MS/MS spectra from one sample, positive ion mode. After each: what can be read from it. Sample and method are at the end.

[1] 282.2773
mass 95.0854, RelativeIntensity 10, annotation C7H11+ (loss of C11H25NO)
mass 97.0646, RelativeIntensity 4, annotation C6H9O+ (loss of C12H27N)
mass 97.1010, RelativeIntensity 16, annotation C7H13+ (loss of C11H23NO)
mass 100.0755, RelativeIntensity 7, annotation C5H10NO+ (loss of C13H26)
mass 107.0853, RelativeIntensity 4, annotation C8H11+ (loss of C10H25NO)
mass 109.1009, RelativeIntensity 9, annotation C8H13+ (loss of C10H23NO)
mass 111.0802, RelativeIntensity 6, annotation C7H11O+ (loss of C11H25N)
mass 111.1166, RelativeIntensity 11, annotation C8H15+ (loss of C10H21NO)
mass 114.0911, RelativeIntensity 12, annotation C6H12NO+ (loss of C12H24)
mass 121.1009, RelativeIntensity 8, annotation C9H13+ (loss of C9H23NO)
mass 123.1165, RelativeIntensity 6, annotation C9H15+ (loss of C9H21NO)
mass 125.0958, RelativeIntensity 6, annotation C8H13O+ (loss of C10H23N)
mass 125.1321, RelativeIntensity 3, annotation C9H17+ (loss of C9H19NO)
mass 128.1066, RelativeIntensity 10, annotation C7H14NO+ (loss of C11H22)
mass 135.1164, RelativeIntensity 14, annotation C10H15+ (loss of C8H21NO)
mass 137.1321, RelativeIntensity 4, annotation C10H17+ (loss of C8H19NO)
mass 139.1113, RelativeIntensity 5, annotation C9H15O+ (loss of C9H21N)
mass 142.1222, RelativeIntensity 7, annotation C8H16NO+ (loss of C10H20)
mass 149.1321, RelativeIntensity 12, annotation C11H17+ (loss of C7H19NO)
mass 151.1477, RelativeIntensity 3, annotation C11H19+ (loss of C7H17NO)
mass 153.1270, RelativeIntensity 4, annotation C10H17O+ (loss of C8H19N)
mass 156.1379, RelativeIntensity 5, annotation C9H18NO+ (loss of C9H18)
mass 163.1476, RelativeIntensity 8
mass 165.1633, RelativeIntensity 3, annotation C12H21+ (loss of C6H15NO)
mass 167.1427, RelativeIntensity 3, annotation C11H19O+ (loss of C7H17N)
mass 170.1534, RelativeIntensity 4, annotation C10H20NO+ (loss of C8H16)
mass 177.1633, RelativeIntensity 5
mass 181.1583, RelativeIntensity 2, annotation C12H21O+ (loss of C6H15N)
mass 184.1690, RelativeIntensity 4, annotation C11H22NO+ (loss of C7H14)
mass 191.1788, RelativeIntensity 4
mass 198.1846, RelativeIntensity 4, annotation C12H24NO+ (loss of C6H12)
mass 212.2003, RelativeIntensity 4, annotation C13H26NO+ (loss of C5H10)
mass 226.2158, RelativeIntensity 3, annotation C14H28NO+ (loss of C4H8)
mass 247.2413, RelativeIntensity 36, annotation C18H31+ (loss of H2O + NH3)
mass 265.2518, RelativeIntensity 33, annotation C18H33O+ (loss of NH3)
mass 282.2784, RelativeIntensity 100, annotation C18H36NO+ (precursor)
ID: Tentatively the lipid FA 18:1 amide (C18H35NO, [M+H]+). (p = 0.50). Elutes at 1 s.

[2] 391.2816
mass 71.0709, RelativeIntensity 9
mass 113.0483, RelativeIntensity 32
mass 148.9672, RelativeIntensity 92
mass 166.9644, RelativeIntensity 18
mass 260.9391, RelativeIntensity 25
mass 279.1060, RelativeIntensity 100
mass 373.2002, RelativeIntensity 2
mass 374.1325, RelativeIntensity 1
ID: Ion formula probably C24H39O4+. This scan alone may not settle the call. Some main peaks are unassigned, so the spectrum may be mixed. Elutes at 3 s.

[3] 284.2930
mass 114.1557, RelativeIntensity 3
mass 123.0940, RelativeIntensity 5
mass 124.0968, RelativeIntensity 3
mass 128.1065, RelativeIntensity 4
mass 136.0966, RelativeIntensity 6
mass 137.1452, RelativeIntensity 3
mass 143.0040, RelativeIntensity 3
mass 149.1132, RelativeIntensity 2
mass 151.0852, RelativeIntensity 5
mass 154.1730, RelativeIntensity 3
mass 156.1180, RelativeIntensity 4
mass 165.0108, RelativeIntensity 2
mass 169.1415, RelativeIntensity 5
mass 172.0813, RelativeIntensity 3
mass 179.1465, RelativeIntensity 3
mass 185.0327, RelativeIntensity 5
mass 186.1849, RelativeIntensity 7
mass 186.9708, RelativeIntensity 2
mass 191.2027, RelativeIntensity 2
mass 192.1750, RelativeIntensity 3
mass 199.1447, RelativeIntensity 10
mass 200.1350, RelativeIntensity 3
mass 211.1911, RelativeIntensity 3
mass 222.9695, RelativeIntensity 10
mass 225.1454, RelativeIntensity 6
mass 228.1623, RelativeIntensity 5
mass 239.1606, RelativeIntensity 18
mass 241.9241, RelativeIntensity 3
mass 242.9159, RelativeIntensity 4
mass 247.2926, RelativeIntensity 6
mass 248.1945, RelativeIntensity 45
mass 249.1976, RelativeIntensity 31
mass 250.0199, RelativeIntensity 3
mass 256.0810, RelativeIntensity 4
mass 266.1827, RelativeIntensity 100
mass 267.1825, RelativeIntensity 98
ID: Ion formula probably C18H38NO+. Elutes at 4 s.

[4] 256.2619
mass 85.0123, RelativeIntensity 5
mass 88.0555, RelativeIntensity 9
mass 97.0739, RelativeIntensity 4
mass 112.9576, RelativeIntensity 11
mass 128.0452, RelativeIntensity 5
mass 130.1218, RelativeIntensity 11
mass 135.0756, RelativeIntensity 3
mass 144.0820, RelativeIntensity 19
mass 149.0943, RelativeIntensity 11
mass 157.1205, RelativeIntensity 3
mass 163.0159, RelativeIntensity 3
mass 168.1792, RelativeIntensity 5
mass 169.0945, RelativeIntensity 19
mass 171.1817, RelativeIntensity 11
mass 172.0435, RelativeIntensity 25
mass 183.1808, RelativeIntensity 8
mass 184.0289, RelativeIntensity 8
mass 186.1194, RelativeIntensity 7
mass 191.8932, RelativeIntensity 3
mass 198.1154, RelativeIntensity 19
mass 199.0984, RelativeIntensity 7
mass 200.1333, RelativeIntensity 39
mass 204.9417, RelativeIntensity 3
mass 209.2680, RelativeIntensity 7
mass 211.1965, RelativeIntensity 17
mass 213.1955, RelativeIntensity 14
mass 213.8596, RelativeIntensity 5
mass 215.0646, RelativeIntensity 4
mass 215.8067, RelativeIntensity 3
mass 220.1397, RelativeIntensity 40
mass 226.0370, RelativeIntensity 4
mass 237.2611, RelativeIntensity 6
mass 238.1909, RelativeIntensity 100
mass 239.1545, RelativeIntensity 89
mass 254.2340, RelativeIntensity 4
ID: Ion formula probably C16H34NO+. This scan alone may not settle the call. Elutes at 6 s.

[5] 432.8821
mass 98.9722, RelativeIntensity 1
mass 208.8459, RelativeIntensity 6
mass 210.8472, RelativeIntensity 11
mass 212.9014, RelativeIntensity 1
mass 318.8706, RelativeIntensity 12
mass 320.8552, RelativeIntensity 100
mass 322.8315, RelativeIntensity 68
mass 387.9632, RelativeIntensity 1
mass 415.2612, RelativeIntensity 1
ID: Reads as inorganic or metal-containing ion. (p = 0.80). Elutes at 8 s.

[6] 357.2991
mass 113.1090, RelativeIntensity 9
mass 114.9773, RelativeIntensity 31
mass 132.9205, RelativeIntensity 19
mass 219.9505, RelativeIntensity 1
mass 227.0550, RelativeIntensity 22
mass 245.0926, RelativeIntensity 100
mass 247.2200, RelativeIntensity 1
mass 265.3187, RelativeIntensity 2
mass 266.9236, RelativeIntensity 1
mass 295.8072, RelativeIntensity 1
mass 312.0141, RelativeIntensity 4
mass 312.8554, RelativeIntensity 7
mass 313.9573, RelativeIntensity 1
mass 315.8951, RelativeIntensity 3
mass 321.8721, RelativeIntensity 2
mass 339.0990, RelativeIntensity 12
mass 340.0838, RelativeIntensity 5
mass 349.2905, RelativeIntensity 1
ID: Ion formula probably C21H41O4+. This scan alone may not settle the call. Some main peaks are unassigned, so the spectrum may be mixed. Elutes at 11 s.

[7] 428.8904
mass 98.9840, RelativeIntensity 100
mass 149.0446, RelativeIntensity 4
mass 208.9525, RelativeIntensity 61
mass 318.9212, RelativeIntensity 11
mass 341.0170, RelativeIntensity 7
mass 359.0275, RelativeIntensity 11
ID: Ion formula C9H16Cl6O4P+; adduct and structure open. Elutes at 12 s.

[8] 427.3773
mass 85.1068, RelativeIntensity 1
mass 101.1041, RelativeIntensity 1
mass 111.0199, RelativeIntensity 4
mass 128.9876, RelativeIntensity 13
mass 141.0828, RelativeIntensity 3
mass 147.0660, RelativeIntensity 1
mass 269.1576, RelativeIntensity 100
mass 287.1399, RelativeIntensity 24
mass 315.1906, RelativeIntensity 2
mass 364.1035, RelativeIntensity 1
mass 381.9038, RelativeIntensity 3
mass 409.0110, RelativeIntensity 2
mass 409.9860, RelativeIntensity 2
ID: Ion formula C26H51O4+; adduct and structure open. This scan alone may not settle the call. Some main peaks are unassigned, so the spectrum may be mixed. Elutes at 15 s.

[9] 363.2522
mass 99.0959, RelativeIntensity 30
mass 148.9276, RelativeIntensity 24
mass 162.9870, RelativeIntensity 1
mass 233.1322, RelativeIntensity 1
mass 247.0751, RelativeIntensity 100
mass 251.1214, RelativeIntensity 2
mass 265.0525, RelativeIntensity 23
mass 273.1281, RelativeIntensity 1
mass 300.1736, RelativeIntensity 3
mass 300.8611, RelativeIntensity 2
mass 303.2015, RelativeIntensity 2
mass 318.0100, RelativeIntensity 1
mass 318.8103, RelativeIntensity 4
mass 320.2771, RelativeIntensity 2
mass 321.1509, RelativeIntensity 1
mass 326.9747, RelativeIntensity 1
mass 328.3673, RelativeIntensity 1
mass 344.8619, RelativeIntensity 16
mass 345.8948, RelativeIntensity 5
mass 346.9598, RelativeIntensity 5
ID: Ion formula probably C22H35O4+. This scan alone may not settle the call. Some main peaks are unassigned, so the spectrum may be mixed. Elutes at 16 s.

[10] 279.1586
mass 97.0911, RelativeIntensity 1
mass 100.1340, RelativeIntensity 1
mass 109.1278, RelativeIntensity 2
mass 141.1758, RelativeIntensity 1
mass 143.1437, RelativeIntensity 2
mass 149.0061, RelativeIntensity 34
mass 151.1124, RelativeIntensity 3
mass 155.1775, RelativeIntensity 5
mass 167.0535, RelativeIntensity 8
mass 173.0977, RelativeIntensity 2
mass 175.2024, RelativeIntensity 2
mass 191.1465, RelativeIntensity 2
mass 197.0776, RelativeIntensity 3
mass 199.1696, RelativeIntensity 2
mass 203.1941, RelativeIntensity 4
mass 205.0864, RelativeIntensity 100, annotation C12H13O3+ (loss of C4H10O)
mass 206.9925, RelativeIntensity 3
mass 209.1050, RelativeIntensity 1
mass 221.0824, RelativeIntensity 3
mass 233.0008, RelativeIntensity 2
mass 238.1027, RelativeIntensity 1
mass 243.2077, RelativeIntensity 8
mass 244.1968, RelativeIntensity 3
mass 251.1583, RelativeIntensity 4
mass 261.3097, RelativeIntensity 25
mass 277.3206, RelativeIntensity 2
ID: Ion formula probably C16H23O4+. Class: Benzene and substituted derivatives. This scan alone may not settle the call. (p = 0.87). Elutes at 18 s.
Chance of each structure for C16H22O4 [M+H]+: Diisobutyl phthalate, CC(C)COC(=O)c1ccccc1C(=O)OCC(C)C (22%); Dibutyl phthalate, CCCCOC(=O)c1ccccc1C(=O)OCCCC (5%); Octyl hydrogen phthalate, CCCCCCCCOC(=O)c1ccccc1C(=O)O (3%); something else (70%)

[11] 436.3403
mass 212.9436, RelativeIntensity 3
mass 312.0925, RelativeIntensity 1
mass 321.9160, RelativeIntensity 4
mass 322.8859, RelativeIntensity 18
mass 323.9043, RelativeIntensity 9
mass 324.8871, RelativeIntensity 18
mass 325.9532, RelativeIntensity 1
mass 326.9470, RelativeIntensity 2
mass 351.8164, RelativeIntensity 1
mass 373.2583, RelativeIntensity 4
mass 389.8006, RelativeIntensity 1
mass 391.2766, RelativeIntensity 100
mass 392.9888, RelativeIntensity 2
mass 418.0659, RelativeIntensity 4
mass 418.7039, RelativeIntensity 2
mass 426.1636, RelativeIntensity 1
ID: Ion formula probably C26H46NO4+. This scan alone may not settle the call. Some main peaks are unassigned, so the spectrum may be mixed. Elutes at 20 s.

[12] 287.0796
mass 97.0047, RelativeIntensity 3
mass 111.0204, RelativeIntensity 1
mass 124.9993, RelativeIntensity 2
mass 160.9770, RelativeIntensity 1
mass 177.0670, RelativeIntensity 100, annotation C7H14O3P+ (loss of C2H7O3P)
mass 222.9668, RelativeIntensity 1
mass 224.9650, RelativeIntensity 2
mass 287.0800, RelativeIntensity 74, annotation C9H21O6P2+ (precursor)
ID: Ion formula probably C9H21O6P2+. (p = 0.67). Elutes at 22 s.
Chance of each structure for C9H20O6P2 [M+H]+: CCC1(COP(C)(=O)OC)COP(C)(=O)OC1 (29%); something else (71%)

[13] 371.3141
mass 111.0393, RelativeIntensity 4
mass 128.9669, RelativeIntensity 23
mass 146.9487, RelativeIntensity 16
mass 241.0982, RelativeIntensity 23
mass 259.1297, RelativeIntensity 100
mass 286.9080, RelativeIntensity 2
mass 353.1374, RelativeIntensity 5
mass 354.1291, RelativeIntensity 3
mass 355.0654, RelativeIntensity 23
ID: Ion formula C22H43O4+; adduct and structure open. This scan alone may not settle the call. Some main peaks are unassigned, so the spectrum may be mixed. Elutes at 24 s.

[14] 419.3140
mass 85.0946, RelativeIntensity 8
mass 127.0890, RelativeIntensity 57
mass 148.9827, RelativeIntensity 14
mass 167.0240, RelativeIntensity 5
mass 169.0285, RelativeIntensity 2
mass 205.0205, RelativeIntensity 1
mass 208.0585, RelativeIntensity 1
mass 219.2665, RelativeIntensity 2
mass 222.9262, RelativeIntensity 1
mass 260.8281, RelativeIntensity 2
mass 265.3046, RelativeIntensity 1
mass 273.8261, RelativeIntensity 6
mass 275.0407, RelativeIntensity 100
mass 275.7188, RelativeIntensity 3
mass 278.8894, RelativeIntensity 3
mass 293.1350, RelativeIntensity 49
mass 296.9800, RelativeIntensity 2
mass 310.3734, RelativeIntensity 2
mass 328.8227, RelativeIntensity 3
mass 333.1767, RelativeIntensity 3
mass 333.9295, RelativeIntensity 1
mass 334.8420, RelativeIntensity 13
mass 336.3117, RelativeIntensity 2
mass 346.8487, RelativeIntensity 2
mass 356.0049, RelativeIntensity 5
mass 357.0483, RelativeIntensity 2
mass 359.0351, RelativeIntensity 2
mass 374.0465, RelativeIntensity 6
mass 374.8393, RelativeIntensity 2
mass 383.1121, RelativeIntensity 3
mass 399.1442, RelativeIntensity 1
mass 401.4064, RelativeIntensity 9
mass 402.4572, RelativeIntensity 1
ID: Ion formula probably C26H43O4+. This scan alone may not settle the call. Some main peaks are unassigned, so the spectrum may be mixed. Elutes at 26 s.

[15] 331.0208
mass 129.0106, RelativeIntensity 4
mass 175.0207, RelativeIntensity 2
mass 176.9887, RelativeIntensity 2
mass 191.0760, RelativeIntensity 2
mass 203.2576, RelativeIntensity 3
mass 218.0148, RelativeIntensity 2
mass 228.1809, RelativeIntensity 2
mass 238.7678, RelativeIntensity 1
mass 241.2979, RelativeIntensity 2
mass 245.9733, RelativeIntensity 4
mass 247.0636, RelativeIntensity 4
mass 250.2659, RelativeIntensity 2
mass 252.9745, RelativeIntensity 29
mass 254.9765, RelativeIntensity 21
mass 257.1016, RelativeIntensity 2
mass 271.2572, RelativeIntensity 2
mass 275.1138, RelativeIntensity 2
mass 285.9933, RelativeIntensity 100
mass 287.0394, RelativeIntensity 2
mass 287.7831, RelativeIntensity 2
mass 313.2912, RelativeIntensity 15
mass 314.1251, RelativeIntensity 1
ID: Reads as inorganic or metal-containing ion. This scan alone may not settle the call. (p = 0.78). Elutes at 27 s.

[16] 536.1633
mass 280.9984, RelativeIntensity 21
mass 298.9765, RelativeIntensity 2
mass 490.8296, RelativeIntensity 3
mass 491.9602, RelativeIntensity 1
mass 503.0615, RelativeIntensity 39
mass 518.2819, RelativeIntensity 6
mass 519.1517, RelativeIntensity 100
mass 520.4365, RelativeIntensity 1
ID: Reads as siloxane background ion. This scan alone may not settle the call. (p = 0.93). Elutes at 30 s.

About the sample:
Organism or sample type: Mus musculus
MS platform: LTQ Orbitrap Velos
Preparation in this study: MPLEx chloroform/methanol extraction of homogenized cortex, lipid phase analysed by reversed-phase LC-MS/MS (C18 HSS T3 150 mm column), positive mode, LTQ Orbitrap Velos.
Sample: extract: MPLEx chloroform/methanol, lipid phase; strain: C57BL/6J; method: LC-MS/MS lipidomics, positive mode, C18 150 mm; time: 6 days; treatment: wild-type West Nile virus; material: brain cortex
Study: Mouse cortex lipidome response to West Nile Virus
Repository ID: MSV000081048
